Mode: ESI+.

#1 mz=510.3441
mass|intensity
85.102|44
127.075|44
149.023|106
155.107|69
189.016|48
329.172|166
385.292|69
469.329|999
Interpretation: Best ion formula, uncertain: C28H48NO7+. This scan alone may not settle the call. Some main peaks are unassigned, so the spectrum may be mixed. RT 7.1 min.

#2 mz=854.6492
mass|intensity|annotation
85.102|430|C6H13+
127.148|116|C9H19+
149.023|999|C8H5O3+
167.034|44|C8H7O4+
275.165|62|C17H23O3+
293.174|75|C17H25O4+
419.316|57|C26H43O4+
Interpretation: Likely formula C26H42O4 ([2M+NH4]+, ion C52H88NO8+). Class: Benzene and substituted derivatives. This ion alone may not settle the call. Confidence 0.79. RT 6.7 min.

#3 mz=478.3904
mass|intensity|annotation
85.102|213|C6H13+
105.070|108|C8H9+
149.023|999|C8H5O3+
407.690|49|
Interpretation: Best ion formula, uncertain: C29H52NO4+. This scan alone may not settle the call. Confidence 0.83. RT 6.6 min.

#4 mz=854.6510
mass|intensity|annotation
85.102|504|C6H13+
127.148|137|C9H19+
149.023|999|C8H5O3+
167.034|58|C8H7O4+
275.163|59|C17H23O3+
293.175|71|C17H25O4+
419.314|75|C26H43O4+
Interpretation: Likely formula C26H42O4 ([2M+NH4]+, ion C52H88NO8+). Class: Benzene and substituted derivatives. This ion alone may not settle the call. Confidence 0.77. RT 6.5 min.

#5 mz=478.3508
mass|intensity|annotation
81.071|351|C6H9+
83.086|56|C6H11+
85.102|485|C6H13+
95.086|75|C7H11+
111.902|49|
123.117|734|C9H15+
141.127|802|C9H17O+
149.023|999|C8H5O3+
167.034|82|C8H7O4+
293.174|145|C17H25O4+ (loss of C11H23NO)
Interpretation: Best ion formula, uncertain: C28H48NO5+. Confidence 0.81. RT 7.2 min.

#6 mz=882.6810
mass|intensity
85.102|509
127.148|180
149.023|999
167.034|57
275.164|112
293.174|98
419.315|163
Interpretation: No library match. Formula: undetermined. Fragments with one fitting formula: 127.148 C9H19+, 85.102 C6H13+. RT 6.7 min.

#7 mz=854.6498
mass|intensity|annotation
85.102|467|C6H13+
127.148|116|C9H19+
149.023|999|C8H5O3+
167.034|72|C8H7O4+
275.163|50|C17H23O3+
293.175|57|C17H25O4+
419.314|63|C26H43O4+
Interpretation: Likely formula C26H42O4 ([2M+NH4]+, ion C52H88NO8+). Class: Benzene and substituted derivatives. This ion alone may not settle the call. Confidence 0.82. RT 6.7 min.

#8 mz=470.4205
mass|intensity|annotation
80.948|95|
81.070|153|C6H9+
85.102|999|C6H13+
127.076|77|C7H11O2+
127.148|286|C9H19+
149.023|322|
155.070|491|C8H11O3+
161.060|82|
281.212|124|
425.369|85|
Interpretation: Tentatively bis(8-methylnonyl) cyclohexane-1,2-dicarboxylate, CC(C)CCCCCCCOC(=O)C1CCCCC1C(=O)OCCCCCCCC(C)C or a related isomer (C28H52O4, [M+NH4]+). Class: Fatty Acyls. Confidence 0.51. RT 7.1 min.
Possible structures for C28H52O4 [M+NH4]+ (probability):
- CC(C)CCCCCCCCOC(=O)C1CCCCC1C(=O)OCCCCCCC(C)C (21%)
- bis(8-methylnonyl) cyclohexane-1,2-dicarboxylate, CC(C)CCCCCCCOC(=O)C1CCCCC1C(=O)OCCCCCCCC(C)C (11%)
- 1-O-nonyl 2-O-undecyl cyclohexane-1,2-dicarboxylate, CCCCCCCCCCCOC(=O)C1CCCCC1C(=O)OCCCCCCCCC (5%)
- CCCCCCCCCCCOC(=O)C1CCCCC1C(=O)OCCCCCCC(C)C (4%)
- none of these (59%)

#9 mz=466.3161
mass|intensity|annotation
85.102|508|C6H13+
86.105|138|
111.081|999|C7H11O+
125.096|127|C8H13O+
127.148|126|C9H19+
149.023|984|C8H5O3+
150.027|378|
151.028|190|
341.268|142|C20H37O4+ (loss of C6H7NO2)
403.248|146|C24H35O5+ (loss of C2H9NO)
Interpretation: Likely formula C26H40O6 ([M+NH4]+, ion C26H44NO6+). Confidence 0.70. RT 6.8 min.

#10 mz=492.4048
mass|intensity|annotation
85.102|120|C6H13+
149.023|999|C8H5O3+
165.084|68|
167.034|154|C8H7O4+
294.825|68|
Interpretation: Likely formula C30H50O4 ([M+NH4]+, ion C30H54NO4+). Class: Benzene and substituted derivatives. This scan alone may not settle the call. Confidence 0.88. RT 6.7 min.
Possible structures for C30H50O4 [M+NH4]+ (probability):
- Diundecyl phthalate, CCCCCCCCCCCOC(=O)c1ccccc1C(=O)OCCCCCCCCCCC (4%)
- bis(9-methyldecyl) benzene-1,4-dicarboxylate, CC(C)CCCCCCCCOC(=O)c1ccc(C(=O)OCCCCCCCCC(C)C)cc1 (3%)
- CCCCCCCCCCCCOC(=O)c1ccc(C(=O)OCCCCCCCCCC)cc1 (in silico) (3%)
- none of these (90%)

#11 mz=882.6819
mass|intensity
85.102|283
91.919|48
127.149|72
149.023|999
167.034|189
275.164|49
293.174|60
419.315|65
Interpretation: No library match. Formula: undetermined. Fragments with one fitting formula: 127.149 C9H19+, 85.102 C6H13+. RT 7.1 min.

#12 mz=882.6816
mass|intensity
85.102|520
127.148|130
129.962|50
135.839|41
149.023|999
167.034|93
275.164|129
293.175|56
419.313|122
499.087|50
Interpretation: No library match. Formula: undetermined. Fragments with one fitting formula: 127.148 C9H19+, 85.102 C6H13+. RT 7.0 min.

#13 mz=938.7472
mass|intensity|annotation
85.102|184|C6H13+
141.163|52|C10H21+
149.023|999|C8H5O3+
167.034|330|C8H7O4+
305.859|45|
305.889|80|
305.918|51|
307.190|66|C18H27O4+
447.346|44|C28H47O4+
Interpretation: Best ion formula, uncertain: C58H100NO8+. This ion alone may not settle the call. Confidence 0.68. RT 7.1 min.

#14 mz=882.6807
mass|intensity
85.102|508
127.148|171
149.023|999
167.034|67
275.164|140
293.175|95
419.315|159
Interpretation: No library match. Formula: undetermined. Fragments with one fitting formula: 127.148 C9H19+, 85.102 C6H13+. RT 6.7 min.

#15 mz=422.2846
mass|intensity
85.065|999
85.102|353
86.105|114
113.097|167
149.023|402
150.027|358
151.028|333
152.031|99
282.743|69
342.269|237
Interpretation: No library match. Tentative formulas, best first: C21H45NO3PS+, score 0.12. Fragments with one fitting formula: 113.097 C7H13O+, 85.102 C6H13+, 85.065 C5H9O+. RT 6.9 min.

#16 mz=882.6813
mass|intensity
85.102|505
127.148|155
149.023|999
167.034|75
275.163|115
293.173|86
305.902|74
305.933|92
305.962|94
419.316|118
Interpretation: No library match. Formula: undetermined. Fragments with one fitting formula: 127.148 C9H19+, 85.102 C6H13+. RT 6.9 min.

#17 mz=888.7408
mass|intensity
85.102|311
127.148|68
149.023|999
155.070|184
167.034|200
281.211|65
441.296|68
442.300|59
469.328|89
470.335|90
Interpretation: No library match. Formula: undetermined. Fragments with one fitting formula: 127.148 C9H19+, 85.102 C6H13+. RT 7.2 min.

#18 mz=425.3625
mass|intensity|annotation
81.070|394|C6H9+
85.102|999|C6H13+ from *CCCC(C)C
109.065|249|C7H9O+
127.075|194|C7H11O2+
127.148|109|C9H19+ from *CCCCCCC(C)C
155.070|962|C8H11O3+
173.081|57|C8H13O4+
343.131|112|
Interpretation: [M+H]+ of C26H48O4, probably DINCH, CC(C)CCCCCCOC(=O)C1CCCCC1C(=O)OCCCCCCC(C)C. Class: Fatty Acyls. Confidence 0.82. RT 7.2 min.
Possible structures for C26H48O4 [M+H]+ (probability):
- DINCH, CC(C)CCCCCCOC(=O)C1CCCCC1C(=O)OCCCCCCC(C)C (82%)
- dinonyl cyclohexane-1,2-dicarboxylate, CCCCCCCCCOC(=O)C1CCCCC1C(=O)OCCCCCCCCC (4%)
- none of these (14%)

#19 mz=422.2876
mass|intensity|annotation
80.948|57|
85.065|999|C5H9O+
85.102|205|C6H13+
149.023|225|C8H5O3+
150.027|181|
151.029|153|
305.911|63|
305.941|70|
342.270|102|
377.326|67|
Interpretation: Best ion formula, uncertain: C24H40NO5+. This scan alone may not settle the call. Confidence 0.55. RT 6.9 min.

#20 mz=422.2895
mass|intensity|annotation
85.065|671|C5H9O+
85.102|591|C6H13+
89.060|104|
113.097|999|C7H13O+
127.112|106|C8H15O+
149.023|681|C8H5O3+
150.026|128|
151.029|88|
195.123|170|C8H19O5+
342.270|255|
Interpretation: Best ion formula, uncertain: C24H40NO5+. This scan alone may not settle the call. Confidence 0.84. RT 7.0 min.

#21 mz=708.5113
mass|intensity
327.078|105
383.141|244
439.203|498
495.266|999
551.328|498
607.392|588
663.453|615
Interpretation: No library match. Tentative formulas, best first: C44H71NO4P+, score 0.16. Neutral losses: C2H7N to 663.453. RT 7.0 min.

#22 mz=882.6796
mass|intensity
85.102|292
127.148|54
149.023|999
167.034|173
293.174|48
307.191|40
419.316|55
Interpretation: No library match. Formula: undetermined. Fragments with one fitting formula: 127.148 C9H19+, 85.102 C6H13+. RT 7.1 min.

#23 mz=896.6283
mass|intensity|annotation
85.029|389|C4H5O2+
95.086|378|C7H11+
97.029|605|C5H5O2+
97.102|372|C7H13+
109.029|591|C6H5O2+
111.117|362|C8H15+
127.039|542|C6H7O3+
145.049|552|C6H9O4+
369.263|999|C21H37O5+
387.274|602|C21H39O6+
Interpretation: Likely formula C46H86O15 ([M+NH4]+, ion C46H90NO15+). Confidence 0.86. RT 7.0 min.

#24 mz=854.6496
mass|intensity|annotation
85.102|431|C6H13+
127.148|118|C9H19+
149.023|999|C8H5O3+
167.034|41|C8H7O4+
275.163|66|C17H23O3+
293.174|53|C17H25O4+
419.314|65|C26H43O4+
Interpretation: Likely formula C26H42O4 ([2M+NH4]+, ion C52H88NO8+). This ion alone may not settle the call. Confidence 0.72. RT 6.6 min.

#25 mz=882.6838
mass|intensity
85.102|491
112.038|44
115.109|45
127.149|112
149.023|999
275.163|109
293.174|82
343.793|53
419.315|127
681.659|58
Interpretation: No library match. Formula: undetermined. Fragments with one fitting formula: 127.149 C9H19+, 85.102 C6H13+. RT 7.0 min.

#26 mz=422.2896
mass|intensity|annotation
85.065|999|C5H9O+
85.102|130|C6H13+
149.023|164|C8H5O3+
150.027|47|
Interpretation: Likely formula C24H36O5 ([M+NH4]+, ion C24H40NO5+). Confidence 0.73. RT 7.0 min.

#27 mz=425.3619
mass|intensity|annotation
80.948|103|
81.070|327|C6H9+
85.102|999|C6H13+ from *CCCC(C)C
109.065|152|C7H9O+
127.076|122|C7H11O2+
127.148|105|C9H19+ from *CCCCCCC(C)C
155.070|796|C8H11O3+
173.081|62|C8H13O4+
314.149|42|
343.131|244|
Interpretation: [M+H]+ of C26H48O4, probably DINCH, CC(C)CCCCCCOC(=O)C1CCCCC1C(=O)OCCCCCCC(C)C. Class: Fatty Acyls. Confidence 0.81. RT 7.1 min.
Possible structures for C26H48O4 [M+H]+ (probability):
- DINCH, CC(C)CCCCCCOC(=O)C1CCCCC1C(=O)OCCCCCCC(C)C (81%)
- dinonyl cyclohexane-1,2-dicarboxylate, CCCCCCCCCOC(=O)C1CCCCC1C(=O)OCCCCCCCCC (4%)
- none of these (15%)

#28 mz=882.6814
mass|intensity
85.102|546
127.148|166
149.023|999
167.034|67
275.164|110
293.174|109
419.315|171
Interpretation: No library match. Formula: undetermined. Fragments with one fitting formula: 127.148 C9H19+, 85.102 C6H13+. RT 6.6 min.

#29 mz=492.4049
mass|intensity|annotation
85.102|208|C6H13+
87.045|42|C4H7O2+
89.060|125|
95.086|49|C7H11+
98.886|41|
135.110|44|
149.023|999|C8H5O3+
167.034|179|C8H7O4+
424.321|52|
Interpretation: Best ion formula, uncertain: C30H54NO4+. Confidence 0.50. RT 6.9 min.

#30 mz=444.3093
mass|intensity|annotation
83.086|184|C6H11+
98.985|106|H4O4P+
101.096|359|C6H13O+
143.010|107|C2H8O5P+
199.073|999|C6H16O5P+
299.162|832|C12H28O6P+ (loss of C8H19NO)
305.910|70|
305.941|89|
305.970|95|
399.251|505|C18H40O7P+ (loss of C2H7N)
Interpretation: Likely formula C20H43O7P ([M+NH4]+, ion C20H47NO7P+). Confidence 0.83. RT 6.7 min.
Possible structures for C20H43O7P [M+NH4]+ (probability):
- CCCCCCOCCOP(=O)(OCCOCCCC)OCCOCCCC (in silico) (10%)
- none of these (90%)

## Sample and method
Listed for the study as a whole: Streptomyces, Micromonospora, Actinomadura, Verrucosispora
Instrument: Q Exactive
This injection: extract: ethyl acetate; time: 7 days; method: Q Exactive, C18, positive mode; strain: PTE-078; medium: medium A1; material: bacterial culture crude extract
Study: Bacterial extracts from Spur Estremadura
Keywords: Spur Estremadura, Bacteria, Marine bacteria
